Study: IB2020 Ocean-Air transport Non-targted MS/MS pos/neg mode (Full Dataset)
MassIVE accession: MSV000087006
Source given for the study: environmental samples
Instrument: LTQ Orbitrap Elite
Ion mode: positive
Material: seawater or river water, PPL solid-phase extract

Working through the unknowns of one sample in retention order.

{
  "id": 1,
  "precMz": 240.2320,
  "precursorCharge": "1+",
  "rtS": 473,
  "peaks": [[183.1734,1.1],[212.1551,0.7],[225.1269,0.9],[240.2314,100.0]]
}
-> Tentative composition C15H30NO+.

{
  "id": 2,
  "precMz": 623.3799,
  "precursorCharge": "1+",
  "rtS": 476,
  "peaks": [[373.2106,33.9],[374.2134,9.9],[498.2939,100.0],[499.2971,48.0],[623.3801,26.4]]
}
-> Tentative composition C35H51N4O6+. Estimated probability 0.57.
Peak formulas, by exact mass: 373.2106 C21H29N2O4+; 498.2939 C28H40N3O5+ (C7H11NO lost); 623.3801 precursor

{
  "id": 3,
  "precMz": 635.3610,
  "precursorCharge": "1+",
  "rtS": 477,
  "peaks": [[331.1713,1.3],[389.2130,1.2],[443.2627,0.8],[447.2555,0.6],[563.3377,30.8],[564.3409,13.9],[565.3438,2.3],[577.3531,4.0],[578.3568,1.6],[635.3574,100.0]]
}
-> Tentative composition C29H56NaO13+. This ion alone may not settle the call. Estimated probability 0.74.
Peak formulas, by exact mass: 331.1713 C14H28NaO7+; 563.3377 C26H52NaO11+ (C3H4O2 lost); 577.3531 C27H54NaO11+ (C2H2O2 lost); 635.3574 precursor

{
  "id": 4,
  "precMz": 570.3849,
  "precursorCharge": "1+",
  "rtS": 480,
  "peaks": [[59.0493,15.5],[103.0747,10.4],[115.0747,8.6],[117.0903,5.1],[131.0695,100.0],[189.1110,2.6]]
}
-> Ranked ion formulas (unconfirmed): C27H56NO11+ (score 0.80, explains 100%). The first would be C27H52O11 as [M+NH4]+. Assuming C27H56NO11+: fragments: 131.0695 C6H11O3+, 117.0903 C6H13O2+, 115.0747 C6H11O2+, 103.0747 C5H11O2+, 59.0493 C3H7O+. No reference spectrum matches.

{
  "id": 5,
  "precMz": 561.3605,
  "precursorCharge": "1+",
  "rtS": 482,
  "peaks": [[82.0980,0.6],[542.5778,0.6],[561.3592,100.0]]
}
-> Composition C27H54NaO10+; not identified further. This ion alone may not settle the call.

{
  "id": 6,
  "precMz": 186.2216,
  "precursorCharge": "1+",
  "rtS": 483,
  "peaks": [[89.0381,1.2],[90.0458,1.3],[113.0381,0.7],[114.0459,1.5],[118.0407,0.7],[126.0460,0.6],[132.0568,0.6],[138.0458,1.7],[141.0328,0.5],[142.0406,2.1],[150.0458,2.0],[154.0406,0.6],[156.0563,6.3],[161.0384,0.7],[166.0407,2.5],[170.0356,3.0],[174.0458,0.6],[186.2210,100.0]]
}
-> Tentative composition C12H28N+. This scan alone may not settle the call.

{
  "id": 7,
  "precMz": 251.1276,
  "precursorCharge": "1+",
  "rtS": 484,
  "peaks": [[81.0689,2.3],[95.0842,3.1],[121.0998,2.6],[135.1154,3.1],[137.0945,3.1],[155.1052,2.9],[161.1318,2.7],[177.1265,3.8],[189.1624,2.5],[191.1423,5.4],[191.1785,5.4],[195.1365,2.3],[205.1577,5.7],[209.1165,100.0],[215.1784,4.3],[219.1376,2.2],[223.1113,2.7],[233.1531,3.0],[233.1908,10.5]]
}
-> Ion C14H19O4+, likely [M+H]+ of C14H18O4; structure open. Estimated probability 0.81.
Peak formulas, by exact mass: 209.1165 C12H17O3+ (C2H2O lost)

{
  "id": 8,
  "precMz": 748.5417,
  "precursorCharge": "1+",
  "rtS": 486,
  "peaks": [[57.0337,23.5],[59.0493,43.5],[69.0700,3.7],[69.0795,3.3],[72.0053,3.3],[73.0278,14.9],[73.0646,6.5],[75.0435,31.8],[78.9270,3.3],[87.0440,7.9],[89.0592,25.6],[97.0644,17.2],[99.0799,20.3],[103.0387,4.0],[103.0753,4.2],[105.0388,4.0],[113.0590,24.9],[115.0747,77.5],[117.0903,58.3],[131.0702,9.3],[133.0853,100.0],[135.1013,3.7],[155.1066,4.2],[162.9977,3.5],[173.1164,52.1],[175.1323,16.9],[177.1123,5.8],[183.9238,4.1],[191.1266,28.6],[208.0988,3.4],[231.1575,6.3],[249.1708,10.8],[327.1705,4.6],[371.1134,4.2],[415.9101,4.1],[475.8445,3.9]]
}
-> Ion C36H78NO14+, likely [M+NH4]+ of C36H74O14; structure open. Estimated probability 0.83.
Peak formulas, by exact mass: 57.0337 C3H5O+; 59.0493 C3H7O+; 73.0278 C3H5O2+; 73.0646 C4H9O+; 75.0435 C3H7O2+; 87.0440 C4H7O2+; 89.0592 C4H9O2+; 97.0644 C6H9O+; 99.0799 C6H11O+; 103.0387 C4H7O3+; 103.0753 C5H11O2+; 113.0590 C6H9O2+; 115.0747 C6H11O2+; 117.0903 C6H13O2+; 131.0702 C6H11O3+; 133.0853 C6H13O3+; 155.1066 C9H15O2+; 173.1164 C9H17O3+; 175.1323 C9H19O3+; 177.1123 C8H17O4+; 191.1266 C9H19O4+; 231.1575 C12H23O4+; 249.1708 C15H23NO2+•
Candidates for C36H74O14 [M+NH4]+, with the chance of each: CC(O)COC(C)COC(C)COC(C)COC(C)COC(C)COC(C)COC(C)COC(C)COC(C)COC(C)COCC(O)CO (in silico): 4%; OCCCOCCCOCCCOCCCOCC(COCCCOCCCOCCCOCCCO)OCCCOCCCOCCCO: 3%; CC(O)COC(C)COC(C)COC(C)COC(C)COC(C)COC(C)COC(C)COC(C)COC(C)COC(C)COC(CO)CO (in silico): 3%; not listed: 90%
